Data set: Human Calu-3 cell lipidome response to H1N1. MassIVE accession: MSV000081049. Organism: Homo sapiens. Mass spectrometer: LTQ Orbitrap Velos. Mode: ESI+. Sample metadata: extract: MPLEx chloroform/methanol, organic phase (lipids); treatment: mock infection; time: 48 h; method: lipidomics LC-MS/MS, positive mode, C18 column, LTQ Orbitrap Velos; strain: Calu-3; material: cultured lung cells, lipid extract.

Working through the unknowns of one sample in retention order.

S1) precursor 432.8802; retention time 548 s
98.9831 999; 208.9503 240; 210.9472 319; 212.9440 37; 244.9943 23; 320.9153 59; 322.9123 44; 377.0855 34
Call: Likely inorganic or metal-containing ion.

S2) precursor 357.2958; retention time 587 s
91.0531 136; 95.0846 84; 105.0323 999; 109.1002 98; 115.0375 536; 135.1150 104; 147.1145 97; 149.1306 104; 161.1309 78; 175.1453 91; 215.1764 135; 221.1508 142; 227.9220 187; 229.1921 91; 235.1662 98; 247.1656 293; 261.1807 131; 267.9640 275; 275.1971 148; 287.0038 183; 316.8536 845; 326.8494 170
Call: Fragments with one fitting formula: 95.0846 C7H11+. No formula scored well. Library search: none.

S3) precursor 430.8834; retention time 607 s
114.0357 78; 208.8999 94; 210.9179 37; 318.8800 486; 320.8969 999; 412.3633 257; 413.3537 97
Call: Likely inorganic or metal-containing ion. A better scan would help confirm this.

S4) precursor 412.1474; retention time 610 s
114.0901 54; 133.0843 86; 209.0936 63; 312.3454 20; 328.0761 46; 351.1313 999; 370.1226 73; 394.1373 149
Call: Mass differences fit H2O to 394.1373. Ranked ion formulas (unconfirmed): C22H20F2N3O3+ 0.27. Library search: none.

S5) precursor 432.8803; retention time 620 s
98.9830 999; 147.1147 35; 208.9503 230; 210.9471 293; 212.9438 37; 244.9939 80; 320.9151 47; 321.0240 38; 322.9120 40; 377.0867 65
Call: Likely inorganic or metal-containing ion.

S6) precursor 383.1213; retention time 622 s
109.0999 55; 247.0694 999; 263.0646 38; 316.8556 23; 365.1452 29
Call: Ranked ion formulas (unconfirmed): C18H20N2NaO6+ 0.08. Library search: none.

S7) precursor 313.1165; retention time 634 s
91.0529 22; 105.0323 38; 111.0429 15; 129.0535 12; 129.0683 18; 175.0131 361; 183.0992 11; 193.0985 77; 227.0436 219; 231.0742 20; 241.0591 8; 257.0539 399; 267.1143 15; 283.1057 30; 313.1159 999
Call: Mass differences fit C4H8 to 257.0539. Ranked ion formulas (unconfirmed): C15H18N2NaO4+ 0.15. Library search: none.

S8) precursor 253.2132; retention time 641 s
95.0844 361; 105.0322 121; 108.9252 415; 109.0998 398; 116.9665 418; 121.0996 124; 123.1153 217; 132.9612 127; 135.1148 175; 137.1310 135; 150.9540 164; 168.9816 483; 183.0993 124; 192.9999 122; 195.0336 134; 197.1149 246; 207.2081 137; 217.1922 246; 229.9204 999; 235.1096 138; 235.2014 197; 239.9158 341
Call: Mass differences fit H2O to 235.2014, 2 H2O to 217.1922, CH2O2 to 207.2081. No formula scored well. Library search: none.

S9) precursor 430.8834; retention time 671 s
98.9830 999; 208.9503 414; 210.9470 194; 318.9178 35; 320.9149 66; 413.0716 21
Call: Likely inorganic or metal-containing ion.

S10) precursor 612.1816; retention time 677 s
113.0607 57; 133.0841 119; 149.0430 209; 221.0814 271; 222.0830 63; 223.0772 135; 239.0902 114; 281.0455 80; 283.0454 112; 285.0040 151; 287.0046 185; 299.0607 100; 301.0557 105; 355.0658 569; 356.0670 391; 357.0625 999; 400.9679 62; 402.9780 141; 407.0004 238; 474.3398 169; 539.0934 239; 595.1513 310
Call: Likely siloxane background ion. A better scan would help confirm this.

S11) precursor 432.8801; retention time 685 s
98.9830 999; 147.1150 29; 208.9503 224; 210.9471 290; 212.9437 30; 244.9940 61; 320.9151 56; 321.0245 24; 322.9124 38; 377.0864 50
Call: Likely inorganic or metal-containing ion.

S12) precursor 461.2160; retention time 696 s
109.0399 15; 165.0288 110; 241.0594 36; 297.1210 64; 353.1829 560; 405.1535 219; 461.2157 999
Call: Mass differences fit C4H8 to 405.1535. Ranked ion formulas (unconfirmed): C19H34N4O7P+ 0.31. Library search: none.

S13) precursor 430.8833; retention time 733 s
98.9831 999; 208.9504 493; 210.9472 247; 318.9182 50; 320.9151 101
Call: Likely inorganic or metal-containing ion.

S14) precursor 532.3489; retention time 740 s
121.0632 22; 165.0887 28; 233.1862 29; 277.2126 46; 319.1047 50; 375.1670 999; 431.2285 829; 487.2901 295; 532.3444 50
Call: Mass differences fit C2H7N to 487.2901. No formula scored well. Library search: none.

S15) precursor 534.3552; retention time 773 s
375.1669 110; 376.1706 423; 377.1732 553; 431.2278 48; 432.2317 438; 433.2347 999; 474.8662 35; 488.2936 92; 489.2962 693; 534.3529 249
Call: Mass differences fit C2H7N to 489.2962. Ranked ion formulas (unconfirmed): C27H53NO7P+ 0.44. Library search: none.
